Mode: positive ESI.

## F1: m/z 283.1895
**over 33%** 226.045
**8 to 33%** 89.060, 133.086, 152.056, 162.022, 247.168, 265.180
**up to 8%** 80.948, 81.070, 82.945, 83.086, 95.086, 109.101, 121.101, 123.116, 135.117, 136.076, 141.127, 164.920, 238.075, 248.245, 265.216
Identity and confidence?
The ion is C16H27O4+. This scan alone may not settle the call. Much of the strong signal is not assigned to this ion. The spectrum may be mixed. Observed at 47 s. Collision energy 25.

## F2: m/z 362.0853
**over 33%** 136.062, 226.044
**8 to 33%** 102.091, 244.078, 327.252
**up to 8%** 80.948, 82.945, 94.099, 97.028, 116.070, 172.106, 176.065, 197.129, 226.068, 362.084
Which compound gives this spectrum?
Small ions: 136.062 C5H6N5+, 116.070 C5H10NO2+, 102.091 C5H12NO+, 97.028 C5H5O2+. Commonly read as 136.062 (protonated adenine), though other structures fit. Formula: undetermined. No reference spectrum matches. Observed at 48 s. Collision energy 25.

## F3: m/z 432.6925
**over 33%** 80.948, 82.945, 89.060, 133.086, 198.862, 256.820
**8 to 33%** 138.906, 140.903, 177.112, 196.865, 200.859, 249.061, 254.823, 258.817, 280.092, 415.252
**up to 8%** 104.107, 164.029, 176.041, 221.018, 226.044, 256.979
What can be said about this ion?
Likely inorganic or metal-containing ion. Confidence 0.80. Observed at 49 s. Collision energy 25.

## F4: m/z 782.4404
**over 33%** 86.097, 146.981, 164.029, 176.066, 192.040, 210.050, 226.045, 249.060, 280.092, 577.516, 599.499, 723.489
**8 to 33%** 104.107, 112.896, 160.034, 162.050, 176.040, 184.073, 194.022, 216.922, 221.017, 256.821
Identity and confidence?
Small ions: 104.107 C5H14NO+, 86.097 C5H12N+. Commonly read as 104.107 (choline), though other structures fit. Formula: undetermined. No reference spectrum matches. Observed at 50 s. Collision energy 25.

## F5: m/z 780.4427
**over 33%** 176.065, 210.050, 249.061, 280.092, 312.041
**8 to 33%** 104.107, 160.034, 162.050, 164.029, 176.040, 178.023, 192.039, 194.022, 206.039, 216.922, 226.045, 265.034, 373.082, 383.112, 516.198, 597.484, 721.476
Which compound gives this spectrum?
Small ions: 104.107 C5H14NO+. Commonly read as 104.107 (choline), though other structures fit. Formula: undetermined. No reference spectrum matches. Observed at 50 s. Collision energy 25.

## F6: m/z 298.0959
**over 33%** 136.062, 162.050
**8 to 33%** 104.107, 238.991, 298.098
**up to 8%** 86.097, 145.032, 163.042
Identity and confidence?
Small ions: 136.062 C5H6N5+, 104.107 C5H14NO+. Commonly read as 136.062 (protonated adenine), 104.107 (choline), though other structures fit. Formula candidates: C11H16N5O3S+, score 0.74. The first would be C11H15N5O3S as [M+H]+. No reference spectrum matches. The spectrum may be mixed. Observed at 51 s. Collision energy 25.

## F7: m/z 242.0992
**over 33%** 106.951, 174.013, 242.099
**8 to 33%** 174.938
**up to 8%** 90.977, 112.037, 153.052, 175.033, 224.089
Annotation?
The ion is C9H17NNaO5+. Another ion of the same compound would help confirm this. The spectrum may be mixed. Observed at 51 s. Collision energy 25.

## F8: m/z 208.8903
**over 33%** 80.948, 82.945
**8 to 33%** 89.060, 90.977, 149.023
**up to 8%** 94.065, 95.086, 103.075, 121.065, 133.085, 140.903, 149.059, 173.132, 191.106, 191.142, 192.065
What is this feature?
Likely inorganic or metal-containing ion. Confidence 0.80. Observed at 51 s. Collision energy 25.

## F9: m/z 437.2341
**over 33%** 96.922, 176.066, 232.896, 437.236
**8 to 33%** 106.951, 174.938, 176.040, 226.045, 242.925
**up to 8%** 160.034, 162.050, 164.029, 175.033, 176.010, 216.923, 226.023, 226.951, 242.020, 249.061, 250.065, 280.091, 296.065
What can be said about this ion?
Tentative composition C18H38NaO10+. Another ion of the same compound would help confirm this. Much of the strong signal is not assigned to this ion. The spectrum may be mixed. Observed at 51 s. Collision energy 25.

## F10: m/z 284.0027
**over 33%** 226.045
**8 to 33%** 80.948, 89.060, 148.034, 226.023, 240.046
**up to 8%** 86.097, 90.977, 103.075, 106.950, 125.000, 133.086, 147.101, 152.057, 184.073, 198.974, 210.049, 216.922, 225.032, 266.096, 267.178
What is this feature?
Formula: undetermined. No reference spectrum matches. Observed at 51 s. Collision energy 25.

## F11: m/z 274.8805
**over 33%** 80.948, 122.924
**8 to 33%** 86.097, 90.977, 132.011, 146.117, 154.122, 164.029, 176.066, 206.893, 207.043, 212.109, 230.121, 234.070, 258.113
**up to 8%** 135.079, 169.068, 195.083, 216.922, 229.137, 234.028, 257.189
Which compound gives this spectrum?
Formula: undetermined. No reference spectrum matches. Observed at 52 s. Collision energy 25.

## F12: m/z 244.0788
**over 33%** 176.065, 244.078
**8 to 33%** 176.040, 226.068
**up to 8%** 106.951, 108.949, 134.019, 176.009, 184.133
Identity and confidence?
Mass differences fit H2O to 226.068. Formula candidates: C14H14NOS+, score 0.79. The first would be C14H13NOS as [M+H]+. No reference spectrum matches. Observed at 52 s. Collision energy 25.

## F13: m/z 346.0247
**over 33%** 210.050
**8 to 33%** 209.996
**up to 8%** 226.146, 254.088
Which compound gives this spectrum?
Formula candidates: C11H13N3O6PS+, score 0.14. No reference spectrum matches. Observed at 53 s. Collision energy 25.

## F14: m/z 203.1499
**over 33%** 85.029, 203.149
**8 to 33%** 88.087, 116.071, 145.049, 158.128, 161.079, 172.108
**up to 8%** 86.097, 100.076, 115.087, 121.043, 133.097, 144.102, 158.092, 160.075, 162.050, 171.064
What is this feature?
Tentative composition C8H19N4O2+. Likely class: Carboxylic acids and derivatives. Confidence 0.66. Observed at 55 s. Collision energy 25.
Candidates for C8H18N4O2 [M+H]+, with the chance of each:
  Symmetric dimethylarginine, CN=C(NC)NCCCC(N)C(=O)O (38%)
  other (62%)
Assigned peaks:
  m/z 85.029 C4H5O2+
  m/z 88.087 C3H10N3+
  m/z 115.087 C5H11N2O+ (loss of C3H8N2O)
  m/z 116.071 C5H10NO2+ (loss of C3H9N3)
  m/z 133.097 C5H13N2O2+ (loss of C3H6N2)
  m/z 144.102 C7H14NO2+ (loss of CH5N3)
  m/z 158.092 C6H12N3O2+ (loss of C2H7N)
  m/z 158.128 C7H16N3O+ (loss of CH3NO)
  m/z 172.108 C7H14N3O2+ (loss of CH5N)
  m/z 203.149 precursor

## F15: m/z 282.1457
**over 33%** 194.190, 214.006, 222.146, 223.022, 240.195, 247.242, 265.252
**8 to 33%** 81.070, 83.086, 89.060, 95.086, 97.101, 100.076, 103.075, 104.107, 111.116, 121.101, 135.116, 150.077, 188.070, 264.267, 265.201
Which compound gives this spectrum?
The ion is C13H25KNO3+. Another ion of the same compound would help confirm this. Observed at 57 s. Collision energy 25.

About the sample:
Organism: Homo sapiens
MS platform: ABI Sciex 6600 TripleTOF
Material: Cultured cells
Strain: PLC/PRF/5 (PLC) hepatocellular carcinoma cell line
Genotype: circLARP2 knockout
Run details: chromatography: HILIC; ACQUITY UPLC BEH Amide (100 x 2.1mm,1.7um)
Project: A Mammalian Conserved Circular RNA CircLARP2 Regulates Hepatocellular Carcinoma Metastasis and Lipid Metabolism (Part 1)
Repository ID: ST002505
